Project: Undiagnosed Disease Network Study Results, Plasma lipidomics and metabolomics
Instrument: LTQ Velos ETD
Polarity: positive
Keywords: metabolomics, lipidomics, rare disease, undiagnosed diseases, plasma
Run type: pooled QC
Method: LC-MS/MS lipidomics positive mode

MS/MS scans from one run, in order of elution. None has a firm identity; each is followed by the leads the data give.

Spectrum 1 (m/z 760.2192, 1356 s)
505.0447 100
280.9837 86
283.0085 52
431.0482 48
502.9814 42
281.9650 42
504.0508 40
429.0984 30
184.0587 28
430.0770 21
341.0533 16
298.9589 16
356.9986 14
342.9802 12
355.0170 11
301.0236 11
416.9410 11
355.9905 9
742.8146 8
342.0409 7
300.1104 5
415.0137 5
Reads as siloxane background ion. A better scan would help confirm this. Estimated probability 0.93.

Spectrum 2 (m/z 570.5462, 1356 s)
570.5474 100 C35H72NO4+ (precursor)
95.0853 23 C7H11+
272.2965 15
109.1010 15 C8H13+
225.2213 14 C15H29O+
135.1168 11 C10H15+
121.1011 11 C9H13+
123.1168 8 C9H15+
254.2859 7
149.1324 6 C11H17+
97.1012 5 C7H13+
137.1324 4 C10H17+
111.1171 4 C8H15+
93.0696 3 C7H9+
96.0916 3
107.0854 3 C8H11+
207.2110 3 C15H27+
299.2583 2 C18H35O3+
172.2075 2
151.1483 2 C11H19+
163.1486 2 C12H19+
158.1920 2
Best ion formula, uncertain: C35H72NO4+. A better scan would help confirm this. Estimated probability 0.66.

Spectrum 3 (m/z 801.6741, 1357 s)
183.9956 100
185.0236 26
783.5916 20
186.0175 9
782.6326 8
Best ion formula, uncertain: C46H92N2O6P+. The selected precursor is its M+2 isotope peak.

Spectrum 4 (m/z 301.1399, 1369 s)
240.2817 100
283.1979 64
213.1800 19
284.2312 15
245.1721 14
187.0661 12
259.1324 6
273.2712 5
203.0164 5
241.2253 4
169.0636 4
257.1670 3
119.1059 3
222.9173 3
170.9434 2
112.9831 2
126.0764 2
Best ion formula, uncertain: C16H22NaO4+. A better scan would help confirm this.

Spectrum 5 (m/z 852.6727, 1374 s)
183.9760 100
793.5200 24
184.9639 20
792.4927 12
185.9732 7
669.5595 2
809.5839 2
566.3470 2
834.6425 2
Tentatively the lipid PC 42:3 (C50H94NO8P, [M+H-H2O]+). The selected precursor is its M+2 isotope peak. Estimated probability 0.63.

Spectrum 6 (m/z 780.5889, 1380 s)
420.3089 100 C25H42NO4+
361.2664 25
762.5654 12
639.5721 3
Best ion formula, uncertain: C45H83NO7P+. A better scan would help confirm this. Estimated probability 0.82.

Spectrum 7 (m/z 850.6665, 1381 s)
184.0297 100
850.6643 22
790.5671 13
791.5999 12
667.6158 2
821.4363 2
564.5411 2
Best ion formula, uncertain: C50H93NO7P+. A better scan would help confirm this. Estimated probability 0.78.

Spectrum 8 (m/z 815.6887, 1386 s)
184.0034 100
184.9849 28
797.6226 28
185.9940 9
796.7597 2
Best ion formula, uncertain: C47H94N2O6P+. The selected precursor is its M+2 isotope peak.

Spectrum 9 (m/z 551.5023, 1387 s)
551.5030 100 C35H67O4+ (precursor)
95.0853 47 C7H11+
109.1010 33 C8H13+
239.2368 24 C16H31O+
123.1167 19 C9H15+
97.1009 14 C7H13+
137.1324 10 C10H17+
111.1167 6 C8H15+
221.2264 5 C16H29+
151.1481 4 C11H19+
495.2655 3
125.1324 3 C9H17+
165.1636 3 C12H21+
211.2057 2 C14H27O+
439.2047 2
99.0803 1
The ion is C35H67O4+. Class: Glycerolipids. Estimated probability 1.00.

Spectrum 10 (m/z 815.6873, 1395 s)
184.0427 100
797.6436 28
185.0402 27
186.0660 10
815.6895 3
Tentatively the lipid SM 42:2;O2 (C47H93N2O6P, [M+H]+). The selected precursor is its M+2 isotope peak. Estimated probability 0.56.

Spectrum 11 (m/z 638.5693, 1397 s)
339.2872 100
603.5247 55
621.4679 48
The ion is C39H76NO5+. A better scan would help confirm this.

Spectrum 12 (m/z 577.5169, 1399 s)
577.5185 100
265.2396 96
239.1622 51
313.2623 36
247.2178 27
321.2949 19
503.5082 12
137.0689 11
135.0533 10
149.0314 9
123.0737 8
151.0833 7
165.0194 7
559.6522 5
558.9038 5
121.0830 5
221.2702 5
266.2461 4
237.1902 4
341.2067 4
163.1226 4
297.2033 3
The ion is C37H69O4+. A better scan would help confirm this. Much of the strong signal is not assigned to this ion.

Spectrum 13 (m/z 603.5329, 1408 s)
603.5342 100 C39H71O4+ (precursor)
95.0852 34 C7H11+
236.2371 26
109.1009 24 C8H13+
121.1010 20 C9H13+
135.1167 18 C10H15+
265.2527 17 C18H33O+
97.1009 16 C7H13+
123.1166 15 C9H15+
263.2368 10 C18H31O+
149.1323 10 C11H17+
247.2419 9 C18H31+
111.1167 8 C8H15+
237.2404 8
107.0853 7 C8H11+
137.1324 7 C10H17+
264.2682 7
254.2477 6
93.0695 5 C7H9+
151.1480 5 C11H19+
163.1480 5 C12H19+
339.2882 4 C21H39O3+
Ion C39H71O4+, likely [M+H-H2O]+ of C39H72O5; structure open. Class: Glycerolipids. Estimated probability 0.87.

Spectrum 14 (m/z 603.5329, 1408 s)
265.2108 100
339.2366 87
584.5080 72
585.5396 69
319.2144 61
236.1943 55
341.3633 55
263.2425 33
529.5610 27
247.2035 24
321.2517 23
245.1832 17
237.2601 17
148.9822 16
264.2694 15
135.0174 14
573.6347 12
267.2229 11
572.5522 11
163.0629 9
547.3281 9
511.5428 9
Best ion formula, uncertain: C39H71O4+. Much of the strong signal is not assigned to this ion.

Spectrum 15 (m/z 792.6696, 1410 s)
264.2685 100 C18H34N+
252.2685 12 C17H34N+
282.2791 12 C18H36NO+
614.6235 4 C42H80NO+
184.0733 4
630.6191 2
667.6198 2
Probably HexCer 42:2;O2, C48H91NO8, as [M+H-H2O]+. Estimated probability 0.82.

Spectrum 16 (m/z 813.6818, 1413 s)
184.0363 100 C4H11NO5P+
795.6534 22
753.6207 19
754.7420 7
752.6317 2
Tentatively the lipid SM 42:2;O2 (C47H93N2O6P, [M+H]+). Estimated probability 0.69.

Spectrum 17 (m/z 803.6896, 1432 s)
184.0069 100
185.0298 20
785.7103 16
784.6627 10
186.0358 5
Best ion formula, uncertain: C46H94N2O6P+. The selected precursor is its M+2 isotope peak.

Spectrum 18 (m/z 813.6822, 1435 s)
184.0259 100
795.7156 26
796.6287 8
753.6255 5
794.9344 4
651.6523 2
Best ion formula, uncertain: C47H94N2O6P+. A better scan would help confirm this.

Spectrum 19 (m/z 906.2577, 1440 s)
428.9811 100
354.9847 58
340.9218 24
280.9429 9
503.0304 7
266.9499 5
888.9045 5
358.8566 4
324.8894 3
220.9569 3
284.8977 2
Reads as siloxane background ion. A better scan would help confirm this. Estimated probability 0.93.

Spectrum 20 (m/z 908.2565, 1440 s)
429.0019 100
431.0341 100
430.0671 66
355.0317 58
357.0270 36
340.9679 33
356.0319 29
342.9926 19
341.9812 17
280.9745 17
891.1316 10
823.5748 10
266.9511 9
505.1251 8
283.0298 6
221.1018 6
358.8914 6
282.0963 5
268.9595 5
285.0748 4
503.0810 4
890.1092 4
Reads as siloxane background ion. A better scan would help confirm this. Estimated probability 0.93.

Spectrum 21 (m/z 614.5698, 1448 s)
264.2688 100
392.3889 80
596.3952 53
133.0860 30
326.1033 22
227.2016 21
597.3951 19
Best ion formula, uncertain: C37H76NO5+. A better scan would help confirm this.

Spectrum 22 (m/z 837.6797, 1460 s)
654.6156 100
778.6082 47 C44H86NNaO6P+ loss of C3H9N
146.9818 10 C2H5NaO4P+
837.6844 7 C47H95N2NaO6P+ (precursor)
614.6227 2
632.6349 2
Probably SM 42:1;O2, C47H95N2O6P, as [M+Na]+. Estimated probability 0.83.
